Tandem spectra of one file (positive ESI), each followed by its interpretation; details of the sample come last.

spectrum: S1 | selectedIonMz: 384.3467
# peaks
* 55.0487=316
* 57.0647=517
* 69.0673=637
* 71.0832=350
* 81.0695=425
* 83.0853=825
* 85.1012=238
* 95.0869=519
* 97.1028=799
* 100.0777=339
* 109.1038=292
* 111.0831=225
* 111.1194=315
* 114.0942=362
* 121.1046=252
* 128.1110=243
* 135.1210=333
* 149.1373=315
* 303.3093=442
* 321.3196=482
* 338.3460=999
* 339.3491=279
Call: The ion is C23H46NO3+. This scan alone may not settle the call. Some main peaks are unassigned, so the spectrum may be mixed. Retention 10.2 min.

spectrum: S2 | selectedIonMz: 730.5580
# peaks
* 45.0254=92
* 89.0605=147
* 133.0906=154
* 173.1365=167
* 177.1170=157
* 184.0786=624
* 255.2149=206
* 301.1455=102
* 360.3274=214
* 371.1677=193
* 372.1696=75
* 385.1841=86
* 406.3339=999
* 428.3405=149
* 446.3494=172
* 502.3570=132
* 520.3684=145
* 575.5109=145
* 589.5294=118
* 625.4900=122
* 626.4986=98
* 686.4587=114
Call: Ion formula probably C44H76NO7+. Retention 10.3 min.
Peak assignments: 502.3570 = C30H48NO5+; 446.3494 = C24H48NO6+; 428.3405 = C24H46NO5+; 406.3339 = C25H44NO3+; 360.3274 = C24H42NO+; 301.1455 = C18H21O4+

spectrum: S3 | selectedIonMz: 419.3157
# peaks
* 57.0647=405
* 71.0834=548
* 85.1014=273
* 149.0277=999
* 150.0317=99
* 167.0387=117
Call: Ion formula probably C26H43O4+. This scan alone may not settle the call. Some main peaks are unassigned, so the spectrum may be mixed. Retention 11.1 min.

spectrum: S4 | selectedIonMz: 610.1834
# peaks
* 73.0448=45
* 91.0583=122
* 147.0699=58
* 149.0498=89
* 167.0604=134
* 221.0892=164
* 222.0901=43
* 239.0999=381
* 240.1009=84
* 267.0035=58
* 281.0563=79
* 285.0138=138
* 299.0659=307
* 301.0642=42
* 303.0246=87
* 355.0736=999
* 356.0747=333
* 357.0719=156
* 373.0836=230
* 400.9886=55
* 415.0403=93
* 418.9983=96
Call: Likely siloxane background ion. Retention 11.6 min.

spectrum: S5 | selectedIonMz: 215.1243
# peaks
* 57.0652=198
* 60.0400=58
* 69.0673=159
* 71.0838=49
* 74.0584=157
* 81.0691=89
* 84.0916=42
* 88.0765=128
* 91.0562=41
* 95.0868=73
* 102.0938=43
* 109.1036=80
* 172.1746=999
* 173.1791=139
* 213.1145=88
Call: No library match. No confident formula. Losses from the precursor: C6H10O4 to 69.0673. Low-mass fragments fit 95.0868 C7H11+. Retention 11.3 min.

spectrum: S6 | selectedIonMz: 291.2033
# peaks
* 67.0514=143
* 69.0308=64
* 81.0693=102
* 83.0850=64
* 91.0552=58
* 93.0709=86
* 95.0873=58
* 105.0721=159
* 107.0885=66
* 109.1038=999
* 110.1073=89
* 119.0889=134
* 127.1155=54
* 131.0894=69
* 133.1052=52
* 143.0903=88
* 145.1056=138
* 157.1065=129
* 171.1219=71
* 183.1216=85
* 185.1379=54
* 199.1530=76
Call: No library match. No confident formula. Low-mass fragments fit 93.0709 C7H9+, 91.0552 C7H7+, 83.0850 C6H11+. Retention 10.0 min.

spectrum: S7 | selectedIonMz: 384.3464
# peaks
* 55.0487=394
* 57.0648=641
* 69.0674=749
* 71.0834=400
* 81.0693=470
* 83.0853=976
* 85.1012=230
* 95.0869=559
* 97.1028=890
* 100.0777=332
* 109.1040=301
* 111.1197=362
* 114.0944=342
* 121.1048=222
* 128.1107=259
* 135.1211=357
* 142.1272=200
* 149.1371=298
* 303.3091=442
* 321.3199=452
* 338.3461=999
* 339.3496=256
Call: The ion is C23H46NO3+. This scan alone may not settle the call. Some main peaks are unassigned, so the spectrum may be mixed. Retention 10.2 min.

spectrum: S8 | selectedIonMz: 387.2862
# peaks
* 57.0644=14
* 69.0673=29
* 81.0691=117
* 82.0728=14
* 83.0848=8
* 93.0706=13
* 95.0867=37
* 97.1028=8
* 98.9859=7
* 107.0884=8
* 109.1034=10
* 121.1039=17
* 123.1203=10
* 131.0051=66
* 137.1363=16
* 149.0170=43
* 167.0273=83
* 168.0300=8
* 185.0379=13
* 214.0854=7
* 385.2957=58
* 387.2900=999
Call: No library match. No confident formula. Low-mass fragments fit 95.0867 C7H11+, 93.0706 C7H9+, 83.0848 C6H11+. Retention 9.6 min.

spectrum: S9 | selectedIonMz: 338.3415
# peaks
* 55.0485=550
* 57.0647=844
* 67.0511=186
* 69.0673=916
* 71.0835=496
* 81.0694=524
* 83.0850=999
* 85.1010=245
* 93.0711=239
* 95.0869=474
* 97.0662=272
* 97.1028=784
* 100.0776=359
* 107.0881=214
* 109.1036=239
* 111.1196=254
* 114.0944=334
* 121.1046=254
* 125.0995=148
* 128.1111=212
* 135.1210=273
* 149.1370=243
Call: The ion is C22H44NO+. Some main peaks are unassigned, so the spectrum may be mixed. Retention 10.6 min.

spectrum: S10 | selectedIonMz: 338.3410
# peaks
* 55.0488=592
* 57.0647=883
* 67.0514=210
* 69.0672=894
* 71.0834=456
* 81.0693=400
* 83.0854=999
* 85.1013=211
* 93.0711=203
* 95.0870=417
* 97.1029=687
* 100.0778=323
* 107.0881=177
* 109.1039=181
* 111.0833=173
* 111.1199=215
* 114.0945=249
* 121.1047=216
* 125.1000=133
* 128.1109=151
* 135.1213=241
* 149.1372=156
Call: The ion is C22H44NO+. Some main peaks are unassigned, so the spectrum may be mixed. Retention 10.7 min.

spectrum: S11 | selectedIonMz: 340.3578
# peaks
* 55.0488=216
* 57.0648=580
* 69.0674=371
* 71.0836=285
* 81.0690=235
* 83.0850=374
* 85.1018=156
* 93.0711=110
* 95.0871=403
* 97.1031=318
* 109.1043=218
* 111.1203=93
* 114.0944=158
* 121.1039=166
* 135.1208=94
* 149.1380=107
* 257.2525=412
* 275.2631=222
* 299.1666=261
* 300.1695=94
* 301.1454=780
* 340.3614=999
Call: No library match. No confident formula. Low-mass fragments fit 93.0711 C7H9+, 85.1018 C6H13+, 83.0850 C6H11+. Retention 11.0 min.

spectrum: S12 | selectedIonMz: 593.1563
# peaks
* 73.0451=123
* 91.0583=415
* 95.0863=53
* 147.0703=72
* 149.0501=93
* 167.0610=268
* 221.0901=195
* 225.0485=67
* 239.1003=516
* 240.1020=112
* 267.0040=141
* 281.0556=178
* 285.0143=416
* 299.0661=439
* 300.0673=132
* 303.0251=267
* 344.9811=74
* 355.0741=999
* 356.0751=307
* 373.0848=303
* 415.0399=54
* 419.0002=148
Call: Likely siloxane background ion. Retention 11.6 min.

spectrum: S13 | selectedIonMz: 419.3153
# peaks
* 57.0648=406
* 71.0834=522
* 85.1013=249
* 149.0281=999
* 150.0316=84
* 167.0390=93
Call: Ion formula probably C26H43O4+. This scan alone may not settle the call. Some main peaks are unassigned, so the spectrum may be mixed. Retention 11.1 min.

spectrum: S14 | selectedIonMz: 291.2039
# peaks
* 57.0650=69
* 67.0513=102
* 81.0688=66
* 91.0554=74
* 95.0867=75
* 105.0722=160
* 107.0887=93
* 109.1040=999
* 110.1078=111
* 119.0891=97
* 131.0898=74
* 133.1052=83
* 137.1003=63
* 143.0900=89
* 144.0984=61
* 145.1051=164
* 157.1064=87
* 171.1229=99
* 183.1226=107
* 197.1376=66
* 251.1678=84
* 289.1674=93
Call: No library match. No confident formula. Low-mass fragments fit 95.0867 C7H11+, 91.0554 C7H7+. Retention 10.0 min.

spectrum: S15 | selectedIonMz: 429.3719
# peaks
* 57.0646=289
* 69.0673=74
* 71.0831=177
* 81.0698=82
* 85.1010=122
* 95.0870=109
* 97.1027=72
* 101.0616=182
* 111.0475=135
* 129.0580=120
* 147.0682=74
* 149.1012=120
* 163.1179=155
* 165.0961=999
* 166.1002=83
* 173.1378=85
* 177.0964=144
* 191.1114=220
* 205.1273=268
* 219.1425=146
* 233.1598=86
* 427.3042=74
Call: Ion formula probably C29H49O2+. Some main peaks are unassigned, so the spectrum may be mixed. Retention 11.2 min.

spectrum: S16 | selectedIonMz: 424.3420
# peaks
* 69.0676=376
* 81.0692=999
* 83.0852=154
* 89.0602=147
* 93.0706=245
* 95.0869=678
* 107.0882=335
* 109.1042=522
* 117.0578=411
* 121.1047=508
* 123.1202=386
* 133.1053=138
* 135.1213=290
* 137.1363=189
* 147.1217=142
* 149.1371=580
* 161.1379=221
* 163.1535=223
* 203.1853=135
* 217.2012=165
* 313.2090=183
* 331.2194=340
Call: Ion formula probably C25H46NO4+. This scan alone may not settle the call. Some main peaks are unassigned, so the spectrum may be mixed. Retention 10.1 min.

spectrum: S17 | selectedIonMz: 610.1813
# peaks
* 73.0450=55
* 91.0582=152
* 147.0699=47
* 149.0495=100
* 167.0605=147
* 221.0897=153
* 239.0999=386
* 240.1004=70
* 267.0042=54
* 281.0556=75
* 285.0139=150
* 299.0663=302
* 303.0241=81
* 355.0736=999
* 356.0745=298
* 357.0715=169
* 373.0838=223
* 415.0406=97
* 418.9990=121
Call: Likely siloxane background ion. Retention 11.6 min.

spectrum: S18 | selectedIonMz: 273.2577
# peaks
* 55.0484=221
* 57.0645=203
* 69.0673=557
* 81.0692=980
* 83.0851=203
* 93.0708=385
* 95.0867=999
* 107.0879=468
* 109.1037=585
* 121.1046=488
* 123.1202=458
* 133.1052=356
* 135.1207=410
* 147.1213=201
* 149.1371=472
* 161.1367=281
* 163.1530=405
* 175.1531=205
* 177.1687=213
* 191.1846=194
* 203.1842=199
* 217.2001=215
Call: Ion formula probably C20H33+. This scan alone may not settle the call. Some main peaks are unassigned, so the spectrum may be mixed. Retention 9.7 min.

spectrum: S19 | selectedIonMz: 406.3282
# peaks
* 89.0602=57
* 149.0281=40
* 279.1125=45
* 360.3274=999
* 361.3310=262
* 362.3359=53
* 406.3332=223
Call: The ion is C23H45NNaO3+. This ion alone may not settle the call. Retention 10.3 min.

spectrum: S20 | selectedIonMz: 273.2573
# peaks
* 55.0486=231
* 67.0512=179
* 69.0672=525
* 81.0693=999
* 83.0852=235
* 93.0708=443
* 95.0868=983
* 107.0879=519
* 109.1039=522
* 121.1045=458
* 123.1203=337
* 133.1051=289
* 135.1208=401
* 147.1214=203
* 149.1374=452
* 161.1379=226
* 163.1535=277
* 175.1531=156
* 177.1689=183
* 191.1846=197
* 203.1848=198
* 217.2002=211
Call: Ion formula probably C20H33+. This scan alone may not settle the call. Some main peaks are unassigned, so the spectrum may be mixed. Retention 9.6 min.

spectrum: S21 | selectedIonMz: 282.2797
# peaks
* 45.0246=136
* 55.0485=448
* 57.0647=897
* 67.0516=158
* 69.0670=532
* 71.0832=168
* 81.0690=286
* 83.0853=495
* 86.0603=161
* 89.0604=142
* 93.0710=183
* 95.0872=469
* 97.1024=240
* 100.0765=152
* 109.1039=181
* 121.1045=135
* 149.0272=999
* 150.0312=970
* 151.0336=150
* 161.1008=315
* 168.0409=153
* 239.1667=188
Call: C18H36NO+; most likely C18H35NO as [M+H]+. No structure assigned. Some main peaks are unassigned, so the spectrum may be mixed. Retention 9.8 min.

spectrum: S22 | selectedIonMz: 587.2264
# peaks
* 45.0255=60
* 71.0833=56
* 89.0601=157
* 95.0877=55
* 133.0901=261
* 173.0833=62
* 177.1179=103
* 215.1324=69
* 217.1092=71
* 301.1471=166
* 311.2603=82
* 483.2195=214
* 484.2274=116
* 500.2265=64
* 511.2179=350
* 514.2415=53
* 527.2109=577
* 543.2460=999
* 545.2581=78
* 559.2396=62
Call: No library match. No confident formula. Losses from the precursor: C2H4O2 to 527.2109. Low-mass fragments fit 89.0601 C4H9O2+. Often a marker: 89.0601 (polyethylene glycol unit); isomers are possible. Retention 10.4 min.

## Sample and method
Species: Taonia atomaria
Mass spectrometer: LCMS-qTOF
Preparation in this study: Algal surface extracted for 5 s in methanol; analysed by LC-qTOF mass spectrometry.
Extract: methanol, 5 s surface dip
Material: algal surface extract
Study: Taonia atomaria EMPREINTES project
